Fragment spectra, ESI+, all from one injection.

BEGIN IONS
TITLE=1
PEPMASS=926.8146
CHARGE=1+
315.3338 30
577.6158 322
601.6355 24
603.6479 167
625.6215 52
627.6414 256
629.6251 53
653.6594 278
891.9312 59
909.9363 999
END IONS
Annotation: Ion formula probably C59H108NO6+. RT = 28.0 min

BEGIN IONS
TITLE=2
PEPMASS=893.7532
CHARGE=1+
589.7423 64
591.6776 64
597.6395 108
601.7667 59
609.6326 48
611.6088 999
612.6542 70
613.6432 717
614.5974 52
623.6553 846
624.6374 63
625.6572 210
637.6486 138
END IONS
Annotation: The ion is C56H102NaO6+. A better scan would help confirm this. RT = 28.1 min

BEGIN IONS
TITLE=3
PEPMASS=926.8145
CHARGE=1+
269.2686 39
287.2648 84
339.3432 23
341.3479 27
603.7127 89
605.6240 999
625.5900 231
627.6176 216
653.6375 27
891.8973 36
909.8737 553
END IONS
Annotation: Ion formula probably C59H108NO6+. Confidence 0.79. RT = 28.2 min.
Annotated peaks: 605.6240: C41H81O2+; 625.5900: C43H77O2+

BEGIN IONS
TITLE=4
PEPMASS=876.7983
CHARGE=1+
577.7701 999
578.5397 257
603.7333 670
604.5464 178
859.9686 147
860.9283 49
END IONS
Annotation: Ion formula probably C55H106NO6+. RT = 28.2 min

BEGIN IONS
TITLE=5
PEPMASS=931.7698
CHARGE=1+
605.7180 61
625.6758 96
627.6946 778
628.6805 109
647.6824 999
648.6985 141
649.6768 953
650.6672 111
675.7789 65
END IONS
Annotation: The ion is C59H104NaO6+. A better scan would help confirm this. RT = 28.2 min

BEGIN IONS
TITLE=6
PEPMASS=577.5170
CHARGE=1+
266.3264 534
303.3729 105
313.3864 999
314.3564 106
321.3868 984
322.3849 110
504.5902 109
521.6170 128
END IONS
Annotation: Ion formula probably C37H69O4+. A better scan would help confirm this. RT = 28.2 min

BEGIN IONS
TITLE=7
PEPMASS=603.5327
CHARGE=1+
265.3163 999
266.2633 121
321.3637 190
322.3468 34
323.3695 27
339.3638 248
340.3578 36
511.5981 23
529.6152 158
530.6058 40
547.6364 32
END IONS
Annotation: Ion formula probably C39H71O4+. A better scan would help confirm this. Some main peaks are unassigned, so the spectrum may be mixed. RT = 28.2 min

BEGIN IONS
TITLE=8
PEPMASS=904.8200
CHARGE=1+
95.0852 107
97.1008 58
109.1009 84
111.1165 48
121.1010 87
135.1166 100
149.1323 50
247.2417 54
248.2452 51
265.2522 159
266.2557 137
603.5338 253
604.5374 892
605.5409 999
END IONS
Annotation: The ion is C57H108NO6+. What was isolated is the M+2 isotope of that ion. RT = 28.2 min

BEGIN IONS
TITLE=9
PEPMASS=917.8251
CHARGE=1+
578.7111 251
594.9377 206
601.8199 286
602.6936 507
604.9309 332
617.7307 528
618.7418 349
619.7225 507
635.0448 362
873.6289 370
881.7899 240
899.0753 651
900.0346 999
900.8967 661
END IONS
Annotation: Ion formula probably C57H109N2O6+. Another ion of the same compound would help confirm this. RT = 28.2 min

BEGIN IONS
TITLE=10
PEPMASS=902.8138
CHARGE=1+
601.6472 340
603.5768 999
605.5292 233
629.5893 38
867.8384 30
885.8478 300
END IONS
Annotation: Ion formula probably C57H108NO6+. RT = 28.3 min

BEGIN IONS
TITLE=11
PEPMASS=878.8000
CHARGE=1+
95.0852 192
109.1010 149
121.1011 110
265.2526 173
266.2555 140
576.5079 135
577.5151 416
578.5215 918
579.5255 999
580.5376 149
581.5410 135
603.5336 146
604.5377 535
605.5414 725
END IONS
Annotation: By mass alone: 121.1011 C9H13+, 109.1010 C8H13+, 95.0852 C7H11+. RT = 28.4 min

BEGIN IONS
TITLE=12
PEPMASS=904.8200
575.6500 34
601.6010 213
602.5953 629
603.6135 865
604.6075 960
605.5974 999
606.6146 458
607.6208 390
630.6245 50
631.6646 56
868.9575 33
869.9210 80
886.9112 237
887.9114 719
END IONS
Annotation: Ion formula probably C57H108NO6+. What was isolated is the M+2 isotope of that ion. RT = 28.4 min

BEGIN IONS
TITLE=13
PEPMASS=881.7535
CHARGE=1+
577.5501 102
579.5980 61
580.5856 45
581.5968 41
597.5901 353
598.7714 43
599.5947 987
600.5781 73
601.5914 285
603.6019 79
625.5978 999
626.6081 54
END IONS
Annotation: The ion is C55H102NaO6+. Likely class: Glycerolipids. A better scan would help confirm this. Confidence 0.94. RT = 28.4 min.
Annotated peaks: 577.5501: C36H74NaO3+; 599.5947: C38H79O4+; 601.5914: C41H77O2+; 603.6019: C39H80NaO2+

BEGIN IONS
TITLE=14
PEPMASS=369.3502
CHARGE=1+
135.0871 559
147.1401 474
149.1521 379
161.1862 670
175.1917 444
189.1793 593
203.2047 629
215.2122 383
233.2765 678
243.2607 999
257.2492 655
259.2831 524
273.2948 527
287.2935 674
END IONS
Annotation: Ion formula probably C27H45+. A better scan would help confirm this. Some main peaks are unassigned, so the spectrum may be mixed. RT = 28.4 min

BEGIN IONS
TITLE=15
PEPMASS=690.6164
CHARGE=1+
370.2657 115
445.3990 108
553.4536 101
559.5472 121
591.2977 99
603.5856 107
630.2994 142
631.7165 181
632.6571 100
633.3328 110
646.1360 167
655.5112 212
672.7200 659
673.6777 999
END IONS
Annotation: Ion formula probably C47H80NO2+. A better scan would help confirm this. RT = 28.5 min

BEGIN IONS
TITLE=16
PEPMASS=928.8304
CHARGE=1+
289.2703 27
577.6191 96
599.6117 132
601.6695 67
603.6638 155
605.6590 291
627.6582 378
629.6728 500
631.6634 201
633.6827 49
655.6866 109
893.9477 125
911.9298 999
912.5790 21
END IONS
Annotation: Ion formula probably C59H110NO6+. RT = 28.5 min

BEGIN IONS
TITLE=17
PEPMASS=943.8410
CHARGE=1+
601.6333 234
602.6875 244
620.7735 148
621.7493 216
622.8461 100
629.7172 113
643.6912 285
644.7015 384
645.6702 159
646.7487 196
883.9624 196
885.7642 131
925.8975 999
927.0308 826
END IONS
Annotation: Ion formula probably C59H111N2O6+. Another ion of the same compound would help confirm this. RT = 28.5 min

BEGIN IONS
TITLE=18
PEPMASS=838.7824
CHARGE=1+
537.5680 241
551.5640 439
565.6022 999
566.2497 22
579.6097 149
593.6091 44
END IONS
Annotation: Ion formula probably C52H104NO6+. A better scan would help confirm this. RT = 28.5 min

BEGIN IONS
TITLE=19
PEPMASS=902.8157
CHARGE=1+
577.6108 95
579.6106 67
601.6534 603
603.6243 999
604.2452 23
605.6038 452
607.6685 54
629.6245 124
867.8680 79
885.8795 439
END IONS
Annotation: The ion is C57H108NO6+. A better scan would help confirm this. RT = 28.5 min

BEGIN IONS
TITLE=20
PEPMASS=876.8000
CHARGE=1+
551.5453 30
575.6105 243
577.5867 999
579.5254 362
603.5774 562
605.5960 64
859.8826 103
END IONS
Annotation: Ion formula probably C55H106NO6+. A better scan would help confirm this. RT = 28.5 min

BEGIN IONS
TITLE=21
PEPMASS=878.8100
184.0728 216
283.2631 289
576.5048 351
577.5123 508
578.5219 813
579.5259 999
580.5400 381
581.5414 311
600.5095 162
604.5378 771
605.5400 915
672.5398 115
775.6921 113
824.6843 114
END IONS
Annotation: Ion formula probably C55H106NO6+. What was isolated is the M+2 isotope of that ion. RT = 28.5 min

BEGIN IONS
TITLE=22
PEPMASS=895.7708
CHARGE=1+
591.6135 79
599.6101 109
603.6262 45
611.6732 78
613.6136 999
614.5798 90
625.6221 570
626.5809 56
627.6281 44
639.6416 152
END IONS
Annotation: C56H104NaO6+; most likely C56H104O6 as [M+Na]+. No structure assigned. A better scan would help confirm this. Confidence 0.92. RT = 28.6 min.
Annotated peaks: 613.6136: C39H81O4+; 625.6221: C42H82NaO+

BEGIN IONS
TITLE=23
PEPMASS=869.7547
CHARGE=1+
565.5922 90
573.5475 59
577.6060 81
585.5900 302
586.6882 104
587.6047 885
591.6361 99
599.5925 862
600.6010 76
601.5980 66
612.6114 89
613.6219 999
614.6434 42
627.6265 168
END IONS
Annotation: The ion is C54H102NaO6+. A better scan would help confirm this. RT = 28.6 min

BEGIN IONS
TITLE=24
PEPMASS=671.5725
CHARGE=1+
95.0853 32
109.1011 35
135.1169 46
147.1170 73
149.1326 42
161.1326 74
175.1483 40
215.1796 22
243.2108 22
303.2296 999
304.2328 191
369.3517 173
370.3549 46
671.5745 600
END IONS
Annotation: Tentatively the lipid CE 18:2 (C45H76O2, [M+Na]+). Confidence 0.57. RT = 28.6 min.
Annotated peaks: 135.1169: C10H15+; 147.1170: C11H15+; 149.1326: C11H17+; 161.1326: C12H17+; 303.2296: C18H32NaO2+; 369.3517: C27H45+; 671.5745: precursor

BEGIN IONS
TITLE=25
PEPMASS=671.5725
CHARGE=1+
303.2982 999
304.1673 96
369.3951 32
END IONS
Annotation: The ion is C45H76NaO2+. A better scan would help confirm this. Some main peaks are unassigned, so the spectrum may be mixed. RT = 28.6 min

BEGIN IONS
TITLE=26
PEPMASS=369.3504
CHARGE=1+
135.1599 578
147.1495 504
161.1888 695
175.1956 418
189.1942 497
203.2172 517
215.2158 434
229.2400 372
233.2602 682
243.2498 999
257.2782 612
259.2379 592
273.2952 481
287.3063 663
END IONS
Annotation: The ion is C27H45+. A better scan would help confirm this. Some main peaks are unassigned, so the spectrum may be mixed. RT = 28.6 min

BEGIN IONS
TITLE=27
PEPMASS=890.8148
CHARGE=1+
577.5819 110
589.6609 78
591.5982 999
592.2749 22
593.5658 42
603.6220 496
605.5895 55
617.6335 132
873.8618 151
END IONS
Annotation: Ion formula probably C56H108NO6+. A better scan would help confirm this. RT = 28.6 min

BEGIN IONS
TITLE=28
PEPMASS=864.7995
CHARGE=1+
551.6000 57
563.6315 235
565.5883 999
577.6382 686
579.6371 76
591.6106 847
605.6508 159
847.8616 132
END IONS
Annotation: Ion formula probably C54H106NO6+. RT = 28.6 min

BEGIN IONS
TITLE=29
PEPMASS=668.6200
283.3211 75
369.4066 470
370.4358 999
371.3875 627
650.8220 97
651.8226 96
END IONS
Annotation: Ion formula probably C41H82NO5+. A better scan would help confirm this. RT = 28.6 min

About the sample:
Acquired on: LTQ Velos ETD
Sample: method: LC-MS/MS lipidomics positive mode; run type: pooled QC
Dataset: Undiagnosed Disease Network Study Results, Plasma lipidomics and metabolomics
